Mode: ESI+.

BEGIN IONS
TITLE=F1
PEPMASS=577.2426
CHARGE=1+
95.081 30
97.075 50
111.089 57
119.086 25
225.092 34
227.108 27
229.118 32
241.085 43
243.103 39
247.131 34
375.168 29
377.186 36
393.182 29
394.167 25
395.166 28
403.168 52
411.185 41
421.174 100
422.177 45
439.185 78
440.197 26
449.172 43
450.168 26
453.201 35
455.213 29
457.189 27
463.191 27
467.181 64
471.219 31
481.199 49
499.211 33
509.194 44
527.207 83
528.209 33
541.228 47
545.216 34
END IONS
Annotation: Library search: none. No formula scored well. Losses from the precursor: CH4O to 545.216. Fragments with one fitting formula: 119.086 C9H11+. Retention time: 21.4 min.

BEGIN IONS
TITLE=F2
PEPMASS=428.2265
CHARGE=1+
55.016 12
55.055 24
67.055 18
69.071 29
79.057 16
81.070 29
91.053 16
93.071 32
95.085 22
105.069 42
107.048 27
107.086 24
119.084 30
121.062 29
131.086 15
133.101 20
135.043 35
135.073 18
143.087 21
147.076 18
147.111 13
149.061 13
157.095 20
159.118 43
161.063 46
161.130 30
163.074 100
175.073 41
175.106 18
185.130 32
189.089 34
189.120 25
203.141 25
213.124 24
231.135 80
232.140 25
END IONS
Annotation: Ion C21H34NO8+, likely [M+NH4]+ of C21H30O8; structure open. This scan alone may not settle the call. Retention time: 21.2 min.
Peak formulas, by exact mass: 203.141 = C14H19O+; 189.089 = C12H13O2+; 185.130 = C14H17+; 163.074 = C10H11O2+; 135.043 = C8H7O2+; 133.101 = C10H13+; 131.086 = C10H11+; 119.084 = C9H11+; 107.086 = C8H11+; 107.048 = C7H7O+; 105.069 = C8H9+; 95.085 = C7H11+; 93.071 = C7H9+; 91.053 = C7H7+; 81.070 = C6H9+; 69.071 = C5H9+; 67.055 = C5H7+; 55.055 = C4H7+; 55.016 = C3H3O+

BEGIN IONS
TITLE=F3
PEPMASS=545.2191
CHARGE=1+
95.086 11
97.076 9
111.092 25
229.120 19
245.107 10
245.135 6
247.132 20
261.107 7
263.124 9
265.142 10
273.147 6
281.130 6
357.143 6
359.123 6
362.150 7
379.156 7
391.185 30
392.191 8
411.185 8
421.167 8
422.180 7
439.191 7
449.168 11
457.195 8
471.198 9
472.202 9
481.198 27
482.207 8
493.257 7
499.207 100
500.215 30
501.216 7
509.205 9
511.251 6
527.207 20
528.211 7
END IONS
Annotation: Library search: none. No formula scored well. Losses from the precursor: H2O to 527.207. Fragments with one fitting formula: 111.092 C6H11N2+, 97.076 C5H9N2+, 95.086 C7H11+. Retention time: 21.3 min.

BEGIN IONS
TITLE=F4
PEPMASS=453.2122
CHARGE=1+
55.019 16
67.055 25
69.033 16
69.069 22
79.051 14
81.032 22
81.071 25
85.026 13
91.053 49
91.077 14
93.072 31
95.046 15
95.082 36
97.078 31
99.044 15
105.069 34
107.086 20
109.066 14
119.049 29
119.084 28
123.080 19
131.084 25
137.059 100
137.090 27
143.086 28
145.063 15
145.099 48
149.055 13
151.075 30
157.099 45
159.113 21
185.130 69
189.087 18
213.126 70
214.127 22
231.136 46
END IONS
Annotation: Best ion formula, uncertain: C23H33O9+. This ion alone may not settle the call. Retention time: 21.6 min.
Peak formulas, by exact mass: 231.136 = C15H19O2+; 213.126 = C15H17O+; 185.130 = C14H17+; 157.099 = C12H13+; 151.075 = C9H11O2+; 145.099 = C11H13+; 145.063 = C10H9O+; 137.059 = C8H9O2+; 131.084 = C10H11+; 123.080 = C8H11O+; 119.084 = C9H11+; 119.049 = C8H7O+; 105.069 = C8H9+; 99.044 = C5H7O2+; 91.053 = C7H7+; 69.069 = C5H9+; 69.033 = C4H5O+; 67.055 = C5H7+

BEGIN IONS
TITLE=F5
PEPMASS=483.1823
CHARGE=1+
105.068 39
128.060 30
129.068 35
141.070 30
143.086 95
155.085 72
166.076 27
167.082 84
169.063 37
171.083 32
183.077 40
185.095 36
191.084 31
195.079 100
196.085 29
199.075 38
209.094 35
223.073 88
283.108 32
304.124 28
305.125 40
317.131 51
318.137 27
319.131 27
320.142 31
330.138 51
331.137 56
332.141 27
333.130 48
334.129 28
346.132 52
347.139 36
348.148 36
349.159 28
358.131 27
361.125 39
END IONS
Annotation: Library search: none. No formula scored well. Fragments with one fitting formula: 155.085 C12H11+, 143.086 C11H11+, 141.070 C11H9+. Retention time: 21.8 min.

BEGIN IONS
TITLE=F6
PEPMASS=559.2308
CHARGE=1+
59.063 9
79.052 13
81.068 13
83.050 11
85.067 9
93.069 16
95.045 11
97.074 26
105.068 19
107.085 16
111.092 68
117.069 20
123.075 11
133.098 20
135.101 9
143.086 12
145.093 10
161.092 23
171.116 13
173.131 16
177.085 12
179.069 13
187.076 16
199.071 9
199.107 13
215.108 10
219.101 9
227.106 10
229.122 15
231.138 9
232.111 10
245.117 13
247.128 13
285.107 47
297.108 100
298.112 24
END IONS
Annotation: Best ion formula, uncertain: C31H36NaO8+. This ion alone may not settle the call. Retention time: 21.8 min.
Peak formulas, by exact mass: 285.107 = C15H18NaO4+; 247.128 = C13H20NaO3+; 245.117 = C15H17O3+; 231.138 = C15H19O2+; 229.122 = C15H17O2+; 227.106 = C15H15O2+; 219.101 = C13H15O3+; 199.107 = C12H16NaO+; 199.071 = C11H12NaO2+; 179.069 = C10H11O3+; 173.131 = C13H17+; 171.116 = C13H15+; 161.092 = C9H14NaO+; 143.086 = C11H11+; 135.101 = C6H15O3+; 117.069 = C9H9+; 107.085 = C8H11+; 95.045 = C4H8NaO+; 93.069 = C7H9+; 83.050 = C5H7O+

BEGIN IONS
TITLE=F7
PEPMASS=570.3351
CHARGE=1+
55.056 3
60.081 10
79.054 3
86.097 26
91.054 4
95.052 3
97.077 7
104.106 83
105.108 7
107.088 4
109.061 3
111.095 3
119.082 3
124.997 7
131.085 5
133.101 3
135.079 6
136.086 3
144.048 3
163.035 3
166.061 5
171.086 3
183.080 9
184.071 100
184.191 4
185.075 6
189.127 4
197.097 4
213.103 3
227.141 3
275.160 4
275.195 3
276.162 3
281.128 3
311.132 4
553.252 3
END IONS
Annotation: Tentatively the lipid LPC 18:1;O3 (C26H52NO10P, [M+H]+). This scan alone may not settle the call. Retention time: 20.1 min.
Peak formulas, by exact mass: 184.071 = C5H15NO4P+; 183.080 = C13H11O+; 166.061 = C5H13NO3P+; 135.079 = C9H11O+; 131.085 = C10H11+; 104.106 = C5H14NO+; 86.097 = C5H12N+; 60.081 = C3H10N+

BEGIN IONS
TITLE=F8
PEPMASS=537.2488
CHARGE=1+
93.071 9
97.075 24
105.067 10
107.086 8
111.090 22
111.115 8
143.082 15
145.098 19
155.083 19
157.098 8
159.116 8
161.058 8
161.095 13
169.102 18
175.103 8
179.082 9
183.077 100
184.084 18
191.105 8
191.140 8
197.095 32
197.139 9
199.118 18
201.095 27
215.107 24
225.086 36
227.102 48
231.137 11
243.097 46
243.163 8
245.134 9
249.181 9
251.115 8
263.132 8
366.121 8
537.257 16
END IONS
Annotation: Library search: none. No formula scored well. Fragments with one fitting formula: 159.116 C12H15+, 111.115 C8H15+, 93.071 C7H9+. Retention time: 21.7 min.

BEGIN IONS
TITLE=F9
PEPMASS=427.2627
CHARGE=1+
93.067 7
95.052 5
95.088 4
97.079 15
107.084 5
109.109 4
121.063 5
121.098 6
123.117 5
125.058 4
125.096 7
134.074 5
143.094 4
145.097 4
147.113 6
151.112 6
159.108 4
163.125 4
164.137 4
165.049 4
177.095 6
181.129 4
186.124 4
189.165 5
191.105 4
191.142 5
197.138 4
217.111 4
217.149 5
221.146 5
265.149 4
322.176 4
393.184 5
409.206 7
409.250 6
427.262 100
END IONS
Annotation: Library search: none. No formula scored well. Losses from the precursor: H2O to 409.250. Fragments with one fitting formula: 151.112 C10H15O+, 123.117 C9H15+. Retention time: 22.6 min.

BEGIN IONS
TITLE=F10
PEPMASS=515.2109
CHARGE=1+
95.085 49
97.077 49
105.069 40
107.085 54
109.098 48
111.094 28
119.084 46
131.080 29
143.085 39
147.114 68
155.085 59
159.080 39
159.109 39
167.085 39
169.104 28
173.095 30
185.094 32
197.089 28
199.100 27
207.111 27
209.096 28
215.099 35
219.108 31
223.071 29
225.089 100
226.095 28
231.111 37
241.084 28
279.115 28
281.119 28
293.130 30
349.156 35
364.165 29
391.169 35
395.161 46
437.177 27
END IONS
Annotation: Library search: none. No formula scored well. Fragments with one fitting formula: 155.085 C12H11+, 143.085 C11H11+, 131.080 C5H11N2O2+, 107.085 C8H11+, 105.069 C8H9+. Retention time: 18.4 min.

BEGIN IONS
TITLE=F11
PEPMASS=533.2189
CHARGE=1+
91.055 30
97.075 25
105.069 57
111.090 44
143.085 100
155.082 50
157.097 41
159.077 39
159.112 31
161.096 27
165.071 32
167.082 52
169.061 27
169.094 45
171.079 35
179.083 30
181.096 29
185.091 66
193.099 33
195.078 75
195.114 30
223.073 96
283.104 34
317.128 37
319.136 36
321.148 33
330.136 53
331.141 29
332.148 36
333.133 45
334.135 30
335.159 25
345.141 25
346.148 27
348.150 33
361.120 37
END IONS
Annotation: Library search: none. No formula scored well. Fragments with one fitting formula: 143.085 C11H11+, 97.075 C5H9N2+, 91.055 C7H7+. Possible markers: 91.055 (benzyl or tropylium). Retention time: 21.9 min.

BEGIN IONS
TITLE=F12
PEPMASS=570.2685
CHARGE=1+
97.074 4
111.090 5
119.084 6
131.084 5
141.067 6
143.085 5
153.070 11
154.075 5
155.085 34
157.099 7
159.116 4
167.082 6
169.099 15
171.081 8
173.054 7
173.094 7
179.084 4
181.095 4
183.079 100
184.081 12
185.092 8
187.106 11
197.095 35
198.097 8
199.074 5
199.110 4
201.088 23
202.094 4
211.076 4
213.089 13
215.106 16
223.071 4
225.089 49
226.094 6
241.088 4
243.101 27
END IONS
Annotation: Best ion formula, uncertain: C31H40NO9+. Retention time: 20.9 min.
Peak formulas, by exact mass: 243.101 = C15H15O3+; 225.089 = C15H13O2+; 215.106 = C14H15O2+; 213.089 = C14H13O2+; 201.088 = C13H13O2+; 199.110 = C14H15O+; 199.074 = C13H11O2+; 197.095 = C14H13O+; 183.079 = C13H11O+; 179.084 = C14H11+; 173.094 = C12H13O+; 171.081 = C12H11O+; 169.099 = C13H13+; 159.116 = C12H15+; 157.099 = C12H13+; 155.085 = C12H11+; 153.070 = C12H9+; 143.085 = C11H11+; 131.084 = C10H11+; 119.084 = C9H11+

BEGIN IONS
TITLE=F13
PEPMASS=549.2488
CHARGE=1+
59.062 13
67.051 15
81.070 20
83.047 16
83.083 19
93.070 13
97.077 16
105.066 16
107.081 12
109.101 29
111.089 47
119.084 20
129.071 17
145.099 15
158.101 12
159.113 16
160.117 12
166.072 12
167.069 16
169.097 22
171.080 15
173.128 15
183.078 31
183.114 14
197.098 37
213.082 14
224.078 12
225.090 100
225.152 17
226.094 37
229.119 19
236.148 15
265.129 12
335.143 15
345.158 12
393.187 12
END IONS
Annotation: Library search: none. No formula scored well. Fragments with one fitting formula: 109.101 C8H13+, 107.081 C3H11N2O2+, 93.070 C7H9+, 81.070 C6H9+. Retention time: 21.8 min.

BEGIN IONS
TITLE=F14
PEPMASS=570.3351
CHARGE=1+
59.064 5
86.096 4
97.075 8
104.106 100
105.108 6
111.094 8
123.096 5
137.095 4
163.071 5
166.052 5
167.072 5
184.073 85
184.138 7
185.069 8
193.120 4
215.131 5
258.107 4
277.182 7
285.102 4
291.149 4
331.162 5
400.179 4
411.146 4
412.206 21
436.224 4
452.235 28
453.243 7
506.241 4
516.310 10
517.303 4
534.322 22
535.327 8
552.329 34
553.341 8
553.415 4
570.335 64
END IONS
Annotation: Tentatively the lipid LPC 18:1;O3 (C26H52NO10P, [M+H]+). Retention time: 19.4 min.
Peak formulas, by exact mass: 570.335 = C26H53NO10P+ precursor; 552.329 = C26H51NO9P+ (H2O lost); 516.310 = C26H47NO7P+ (3 H2O lost); 452.235 = C20H39NO8P+; 412.206 = C17H35NO8P+; 137.095 = C9H13O+; 104.106 = C5H14NO+; 86.096 = C5H12N+

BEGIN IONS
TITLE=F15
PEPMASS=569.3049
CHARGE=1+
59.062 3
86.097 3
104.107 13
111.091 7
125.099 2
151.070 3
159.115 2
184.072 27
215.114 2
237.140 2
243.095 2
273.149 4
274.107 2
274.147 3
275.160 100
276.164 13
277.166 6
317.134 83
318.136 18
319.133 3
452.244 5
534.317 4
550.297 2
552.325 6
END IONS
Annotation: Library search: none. No formula scored well. Fragments with one fitting formula: 111.091 C6H11N2+, 104.107 C5H14NO+. Retention time: 20.3 min.

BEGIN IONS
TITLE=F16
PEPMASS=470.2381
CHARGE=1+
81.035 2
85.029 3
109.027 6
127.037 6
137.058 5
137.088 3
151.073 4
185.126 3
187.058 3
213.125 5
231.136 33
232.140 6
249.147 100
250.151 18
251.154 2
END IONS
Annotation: Ion C23H36NO9+, likely [M+NH4]+ of C23H32O9; structure open. Class: Prenol lipids. This scan alone may not settle the call. Retention time: 21.6 min.
Peak formulas, by exact mass: 249.147 = C15H21O3+; 231.136 = C15H19O2+; 137.058 = C8H9O2+; 109.027 = C6H5O2+

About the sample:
Species: Sarcandra hainanensis
Mass spectrometer: 6520B Q-TOF LC/MS
Material: plant extract
Title: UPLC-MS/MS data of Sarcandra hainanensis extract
